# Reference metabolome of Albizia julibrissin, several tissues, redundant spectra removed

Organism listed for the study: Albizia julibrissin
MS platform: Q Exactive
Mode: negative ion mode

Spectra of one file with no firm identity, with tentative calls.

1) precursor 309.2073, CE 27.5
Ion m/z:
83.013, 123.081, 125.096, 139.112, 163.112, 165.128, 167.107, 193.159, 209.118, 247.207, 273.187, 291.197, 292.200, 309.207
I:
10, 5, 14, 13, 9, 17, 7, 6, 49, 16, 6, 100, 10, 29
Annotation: Best ion formula, uncertain: C18H29O4-. This spectrum alone may not be enough to confirm it.

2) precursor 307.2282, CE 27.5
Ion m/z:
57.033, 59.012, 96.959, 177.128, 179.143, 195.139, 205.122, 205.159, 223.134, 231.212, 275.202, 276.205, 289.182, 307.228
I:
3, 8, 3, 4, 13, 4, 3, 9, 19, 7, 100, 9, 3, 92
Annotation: Formula candidates: C19H31O3- 0.49. Mass differences fit CH4O to 275.202.

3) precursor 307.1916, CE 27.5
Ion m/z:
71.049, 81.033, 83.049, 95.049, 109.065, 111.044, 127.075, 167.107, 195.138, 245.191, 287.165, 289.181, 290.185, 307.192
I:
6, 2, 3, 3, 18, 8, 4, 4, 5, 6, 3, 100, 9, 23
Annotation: Best ion formula, uncertain: C18H27O4-. This spectrum alone may not be enough to confirm it.

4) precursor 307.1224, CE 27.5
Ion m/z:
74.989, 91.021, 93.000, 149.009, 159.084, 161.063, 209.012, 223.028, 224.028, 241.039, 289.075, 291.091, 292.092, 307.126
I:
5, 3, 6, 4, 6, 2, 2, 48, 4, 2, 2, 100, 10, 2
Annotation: Formula candidates: C13H23O6S- 0.15.

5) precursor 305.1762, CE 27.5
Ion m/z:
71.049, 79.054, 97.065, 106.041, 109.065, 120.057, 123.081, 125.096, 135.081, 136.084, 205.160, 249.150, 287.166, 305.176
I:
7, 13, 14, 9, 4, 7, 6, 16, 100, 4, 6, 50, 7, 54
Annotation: Small ions: 120.057 C6H6N3-, 106.041 C5H4N3-.

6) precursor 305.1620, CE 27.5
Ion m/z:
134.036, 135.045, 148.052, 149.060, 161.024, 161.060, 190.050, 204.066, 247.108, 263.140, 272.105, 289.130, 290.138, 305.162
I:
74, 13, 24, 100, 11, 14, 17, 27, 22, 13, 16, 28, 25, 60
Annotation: Main product ions: 289.130 C14H17N4O3-, 134.036 C6H4N3O-. Likely Feruloyl agmatine, COc1cc(C=CC(=O)NCCCCNC(=N)N)ccc1O (C15H22N4O3, [M-H]-). Likely class: Cinnamic acids and derivatives.
Candidates for C15H22N4O3 [M-H]-, with the chance of each: Feruloyl agmatine, COc1cc(C=CC(=O)NCCCCNC(=N)N)ccc1O: 78% | not listed: 22%

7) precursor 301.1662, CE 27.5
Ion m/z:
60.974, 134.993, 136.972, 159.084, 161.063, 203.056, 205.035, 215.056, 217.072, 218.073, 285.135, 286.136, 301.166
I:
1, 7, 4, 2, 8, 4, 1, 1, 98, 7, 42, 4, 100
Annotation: Formula candidates: C15H25O6- 0.66. If right, neutral C15H26O6, [M-H]-. If C15H25O6-: peaks explained: 285.135 C14H21O6-, 217.072 C9H13O6-, 134.993 C3H3O6-.

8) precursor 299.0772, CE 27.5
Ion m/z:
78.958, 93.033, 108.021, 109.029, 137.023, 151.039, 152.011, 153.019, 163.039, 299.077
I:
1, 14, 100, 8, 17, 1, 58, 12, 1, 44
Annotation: Mass differences fit C6H10O4 to 153.019, C6H10O5 to 137.023. Small ions: 109.029 C6H5O2-, 108.021 C4H2N3O-.

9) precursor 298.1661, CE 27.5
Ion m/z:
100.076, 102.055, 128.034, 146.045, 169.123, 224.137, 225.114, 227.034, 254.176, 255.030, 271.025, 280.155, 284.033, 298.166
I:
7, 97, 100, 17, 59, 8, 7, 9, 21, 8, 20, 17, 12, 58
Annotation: Ion formula C15H24NO5-; adduct and structure open.

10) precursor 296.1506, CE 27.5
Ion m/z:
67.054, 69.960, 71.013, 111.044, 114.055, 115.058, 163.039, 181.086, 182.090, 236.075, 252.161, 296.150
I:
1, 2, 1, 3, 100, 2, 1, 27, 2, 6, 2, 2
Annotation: Best ion formula, uncertain: C15H22NO5-.

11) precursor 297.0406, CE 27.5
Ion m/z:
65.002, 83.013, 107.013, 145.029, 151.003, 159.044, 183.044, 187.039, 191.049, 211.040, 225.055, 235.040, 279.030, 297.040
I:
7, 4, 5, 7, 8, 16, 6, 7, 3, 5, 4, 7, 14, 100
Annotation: Fragments: 183.044 C12H7O2-, 145.029 C9H5O2-. Ion formula C16H9O6-; adduct and structure open.

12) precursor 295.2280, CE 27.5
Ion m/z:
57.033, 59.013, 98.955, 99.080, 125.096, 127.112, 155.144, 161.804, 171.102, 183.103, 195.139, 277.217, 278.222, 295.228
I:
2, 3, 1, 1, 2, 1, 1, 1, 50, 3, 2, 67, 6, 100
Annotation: Best ion formula, uncertain: C18H31O3-. This spectrum alone may not be enough to confirm it.

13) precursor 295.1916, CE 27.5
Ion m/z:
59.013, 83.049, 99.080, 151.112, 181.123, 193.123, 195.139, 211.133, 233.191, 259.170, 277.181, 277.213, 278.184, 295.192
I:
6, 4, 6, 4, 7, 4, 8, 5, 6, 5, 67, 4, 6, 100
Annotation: Assigned ions: 277.181 C17H25O3-, 195.139 C12H19O2-. C17H27O4-; most likely C17H28O4 as [M-H]-. No structure assigned.

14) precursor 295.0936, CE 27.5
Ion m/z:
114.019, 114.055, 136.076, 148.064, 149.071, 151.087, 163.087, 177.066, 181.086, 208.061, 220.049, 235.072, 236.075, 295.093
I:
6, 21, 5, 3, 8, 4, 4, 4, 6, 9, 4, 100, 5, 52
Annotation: Formula candidates: C13H15N2O6- 0.33. Mass differences fit C2H4O2 to 235.072.

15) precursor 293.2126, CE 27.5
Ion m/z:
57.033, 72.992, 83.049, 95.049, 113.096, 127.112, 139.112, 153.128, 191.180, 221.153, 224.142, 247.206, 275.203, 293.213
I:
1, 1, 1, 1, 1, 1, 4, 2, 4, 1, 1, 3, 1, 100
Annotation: Mass differences fit H2O to 275.203, CH2O2 to 247.206.

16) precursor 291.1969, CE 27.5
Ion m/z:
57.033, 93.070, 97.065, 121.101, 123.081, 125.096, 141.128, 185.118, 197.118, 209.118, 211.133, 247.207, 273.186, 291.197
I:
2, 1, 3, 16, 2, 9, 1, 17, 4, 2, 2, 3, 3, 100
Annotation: Mass differences fit H2O to 273.186, CO2 to 247.207.

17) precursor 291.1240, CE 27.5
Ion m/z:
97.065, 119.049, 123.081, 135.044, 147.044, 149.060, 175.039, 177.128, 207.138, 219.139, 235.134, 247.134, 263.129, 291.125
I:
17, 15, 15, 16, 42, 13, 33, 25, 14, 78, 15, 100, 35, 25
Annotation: Peaks explained: 247.134 C15H19O3-, 219.139 C14H19O2-. C16H19O5-; most likely C16H20O5 as [M-H]-. No structure assigned.

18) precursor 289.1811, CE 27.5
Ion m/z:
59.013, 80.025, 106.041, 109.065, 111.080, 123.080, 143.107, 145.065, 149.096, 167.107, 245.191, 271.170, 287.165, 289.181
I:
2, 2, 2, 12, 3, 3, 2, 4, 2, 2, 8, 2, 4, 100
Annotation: Best ion formula, uncertain: C18H25O3-. This spectrum alone may not be enough to confirm it.

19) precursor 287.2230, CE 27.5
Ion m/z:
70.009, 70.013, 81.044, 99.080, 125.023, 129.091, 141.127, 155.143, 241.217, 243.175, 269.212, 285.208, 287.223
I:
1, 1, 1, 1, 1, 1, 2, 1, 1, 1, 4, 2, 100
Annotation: Mass differences fit H2O to 269.212, CH2O2 to 241.217.

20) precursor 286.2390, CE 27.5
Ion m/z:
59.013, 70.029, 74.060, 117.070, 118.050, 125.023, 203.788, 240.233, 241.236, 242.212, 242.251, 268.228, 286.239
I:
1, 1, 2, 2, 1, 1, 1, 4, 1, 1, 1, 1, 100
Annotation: Mass differences fit H2O to 268.228, CH2O2 to 240.233.

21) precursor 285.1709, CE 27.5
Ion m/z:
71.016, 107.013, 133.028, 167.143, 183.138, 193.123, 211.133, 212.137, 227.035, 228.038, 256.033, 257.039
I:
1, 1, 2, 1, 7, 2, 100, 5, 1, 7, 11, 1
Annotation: Main product ions: 211.133 C12H19O3-, 183.138 C11H19O2-. Best ion formula, uncertain: C15H25O5-.

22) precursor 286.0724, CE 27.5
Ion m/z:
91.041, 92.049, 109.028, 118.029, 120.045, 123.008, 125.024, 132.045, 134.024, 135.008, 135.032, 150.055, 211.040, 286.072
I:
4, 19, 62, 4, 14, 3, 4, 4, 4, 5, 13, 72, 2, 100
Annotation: Fragment formulas: 150.055 C8H8NO2-, 132.045 C8H6NO-. C15H12NO5-; most likely C15H13NO5 as [M-H]-. No structure assigned.

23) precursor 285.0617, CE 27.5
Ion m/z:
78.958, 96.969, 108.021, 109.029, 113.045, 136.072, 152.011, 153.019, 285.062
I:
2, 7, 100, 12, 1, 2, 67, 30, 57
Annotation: Mass differences fit C5H8O4 to 153.019, C6H8O6 to 109.029. Small ions: 108.021 C4H2N3O-.

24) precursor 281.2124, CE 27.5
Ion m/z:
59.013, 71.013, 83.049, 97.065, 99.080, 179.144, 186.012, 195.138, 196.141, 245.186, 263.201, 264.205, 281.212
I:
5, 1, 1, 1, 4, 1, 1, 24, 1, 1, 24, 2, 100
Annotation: Fragments: 263.201 C17H27O2-, 195.138 C12H19O2-, 179.144 C12H19O-. Tentatively the lipid FA 17:2;O (C17H30O3, [M-H]-).

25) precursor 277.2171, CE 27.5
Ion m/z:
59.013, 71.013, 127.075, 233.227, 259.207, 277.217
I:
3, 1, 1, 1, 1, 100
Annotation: Mass differences fit H2O to 259.207, CO2 to 233.227.

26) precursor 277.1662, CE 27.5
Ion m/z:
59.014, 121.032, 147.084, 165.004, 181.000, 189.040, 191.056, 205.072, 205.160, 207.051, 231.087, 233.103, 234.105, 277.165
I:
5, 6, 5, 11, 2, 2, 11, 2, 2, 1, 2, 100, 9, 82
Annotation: Formula candidates: C13H25O6- 0.56. If right, neutral C13H26O6, [M-H]-. If C13H25O6-: main product ions: 233.103 C10H17O6-, 191.056 C7H11O6-, 59.014 C2H3O2-.

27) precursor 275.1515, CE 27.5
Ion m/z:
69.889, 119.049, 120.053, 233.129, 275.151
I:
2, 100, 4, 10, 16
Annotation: Likely Coumaroyl agmatine, NC(N)=NCCCCNC(=O)C=Cc1ccc(O)cc1 or a close isomer (C14H20N4O2, [M-H]-). Likely class: Cinnamic acids and derivatives.
Candidates for C14H20N4O2 [M-H]-, with the chance of each: Coumaroyl agmatine, NC(N)=NCCCCNC(=O)C=Cc1ccc(O)cc1: 48% | not listed: 52%

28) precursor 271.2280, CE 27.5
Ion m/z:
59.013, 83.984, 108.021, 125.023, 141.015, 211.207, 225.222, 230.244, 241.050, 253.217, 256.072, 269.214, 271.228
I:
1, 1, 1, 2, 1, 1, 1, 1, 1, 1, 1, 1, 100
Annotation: Best ion formula, uncertain: C16H31O3-. This spectrum alone may not be enough to confirm it.

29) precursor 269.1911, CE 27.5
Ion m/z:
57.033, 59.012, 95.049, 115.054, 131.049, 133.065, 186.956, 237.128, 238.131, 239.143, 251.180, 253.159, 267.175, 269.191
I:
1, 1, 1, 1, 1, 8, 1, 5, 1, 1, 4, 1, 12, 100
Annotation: Fragments: 251.180 C19H23-, 239.143 C17H19O-. Best ion formula, uncertain: C19H25O-.
